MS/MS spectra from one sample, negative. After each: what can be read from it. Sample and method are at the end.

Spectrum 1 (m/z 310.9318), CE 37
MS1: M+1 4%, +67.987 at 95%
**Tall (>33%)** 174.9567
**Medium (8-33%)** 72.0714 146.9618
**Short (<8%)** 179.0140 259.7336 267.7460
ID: Likely inorganic or metal-containing ion. (p = 0.65). Eluted at 2866 s.

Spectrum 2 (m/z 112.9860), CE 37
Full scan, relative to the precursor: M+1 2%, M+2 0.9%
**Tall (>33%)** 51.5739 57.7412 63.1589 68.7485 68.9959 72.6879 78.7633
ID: The ion is C2F3O2-. This scan alone may not settle the call. Much of the strong signal is not assigned to this ion. Eluted at 2872 s.

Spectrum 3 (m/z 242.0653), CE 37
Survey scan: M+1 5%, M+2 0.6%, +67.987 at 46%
**Tall (>33%)** 71.2425 102.0560 [C4H8NO2-]
**Medium (8-33%)** 54.1724 55.5380 67.8023 89.5455 109.5334 170.0442 [C5H9NNaO4- (loss of C3H4O2)] 174.0780 [C7H12NO4- (loss of CHNaO2)]
ID: Likely formula C7H13NO4 ([M-H+HCOONa]-, ion C8H13NNaO6-). This ion alone may not settle the call. (p = 0.92). Eluted at 2865 s.

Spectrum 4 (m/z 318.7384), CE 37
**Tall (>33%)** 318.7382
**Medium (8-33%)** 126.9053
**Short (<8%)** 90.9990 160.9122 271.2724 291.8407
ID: Likely inorganic or metal-containing ion. (p = 0.65). Eluted at 2869 s.

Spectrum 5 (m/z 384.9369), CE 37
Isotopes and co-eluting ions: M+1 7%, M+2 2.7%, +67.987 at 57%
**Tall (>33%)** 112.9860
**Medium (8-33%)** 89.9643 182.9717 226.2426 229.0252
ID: Likely inorganic or metal-containing ion. (p = 0.65). Eluted at 2877 s.

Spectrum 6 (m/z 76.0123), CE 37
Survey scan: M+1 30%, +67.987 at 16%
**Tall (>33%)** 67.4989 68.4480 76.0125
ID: The ion is C2H3O3-. What was isolated is the M+1 isotope of that ion. Eluted at 2880 s.

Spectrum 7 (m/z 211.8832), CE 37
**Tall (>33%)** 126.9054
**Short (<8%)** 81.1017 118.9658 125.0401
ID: Likely inorganic or metal-containing ion. (p = 0.65). Eluted at 2871 s.

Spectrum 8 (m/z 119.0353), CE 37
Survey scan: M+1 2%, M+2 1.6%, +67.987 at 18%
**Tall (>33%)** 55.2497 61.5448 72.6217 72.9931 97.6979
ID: Ion formula probably C4H7O4-. This scan alone may not settle the call. Much of the strong signal is not assigned to this ion. Eluted at 2870 s.

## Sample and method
Organism: Mus musculus
MS platform: Thermo Q Exactive Plus Orbitrap
Time: 60 min after glutamine
Material: primary hepatocytes
Treatment: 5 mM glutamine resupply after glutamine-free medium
Genotype: wild type
This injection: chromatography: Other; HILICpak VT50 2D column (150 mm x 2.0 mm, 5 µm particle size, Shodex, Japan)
Dataset: GLS2KO vs WT mouse hepatocytes
